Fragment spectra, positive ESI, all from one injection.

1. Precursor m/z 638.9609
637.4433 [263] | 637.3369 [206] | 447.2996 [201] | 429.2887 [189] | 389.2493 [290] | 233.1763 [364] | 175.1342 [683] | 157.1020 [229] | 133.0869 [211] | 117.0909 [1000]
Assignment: Small ions: 157.1020 C12H13+, 133.0869 C6H13O3+. Retention 522 s.

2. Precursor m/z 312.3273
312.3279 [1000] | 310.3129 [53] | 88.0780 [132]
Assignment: Composition C20H42NO+; not identified further. A better scan would help confirm this. Retention 530 s.

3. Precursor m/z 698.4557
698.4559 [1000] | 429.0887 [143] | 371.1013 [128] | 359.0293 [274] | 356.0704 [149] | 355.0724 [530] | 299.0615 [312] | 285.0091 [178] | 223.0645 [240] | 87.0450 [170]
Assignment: Likely siloxane background ion. (p = 0.95). Retention 546 s.

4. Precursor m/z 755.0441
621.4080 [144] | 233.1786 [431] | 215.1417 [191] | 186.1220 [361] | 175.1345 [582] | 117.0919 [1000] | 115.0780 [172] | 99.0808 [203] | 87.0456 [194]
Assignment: Small ions: 117.0919 C6H13O2+, 99.0808 C6H11O+. Retention 550 s.

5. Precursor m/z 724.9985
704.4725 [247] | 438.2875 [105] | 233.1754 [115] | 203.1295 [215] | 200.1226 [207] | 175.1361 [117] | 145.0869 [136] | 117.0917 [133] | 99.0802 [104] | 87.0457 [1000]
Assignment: Small ions: 145.0869 C7H13O3+, 117.0917 C6H13O2+. Retention 553 s.

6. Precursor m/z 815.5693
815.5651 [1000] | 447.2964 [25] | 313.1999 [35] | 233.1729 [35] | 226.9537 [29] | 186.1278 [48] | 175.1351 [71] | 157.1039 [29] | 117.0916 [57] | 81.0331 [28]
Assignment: Small ions: 117.0916 C6H13O2+. Retention 571 s.

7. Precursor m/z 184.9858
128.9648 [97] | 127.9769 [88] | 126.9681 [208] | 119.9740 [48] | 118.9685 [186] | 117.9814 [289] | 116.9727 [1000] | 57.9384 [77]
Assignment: Likely inorganic or metal-containing ion. (p = 0.80). Retention 625 s.

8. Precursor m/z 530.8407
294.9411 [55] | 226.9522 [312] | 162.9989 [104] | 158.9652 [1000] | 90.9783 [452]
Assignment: Likely salt cluster ion: C5H9O12Cl2Na7K+. (p = 0.85). Retention 687 s.

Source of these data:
Organism or sample type: Mus musculus
MS platform: maXis
Preparation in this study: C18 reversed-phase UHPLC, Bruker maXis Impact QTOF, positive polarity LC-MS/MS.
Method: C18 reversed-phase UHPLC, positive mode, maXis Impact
Title: SEED - Role of type I and type II natural killer T (NKT) cells in NASH (Non-alcoholic steatohepatitis)
Repository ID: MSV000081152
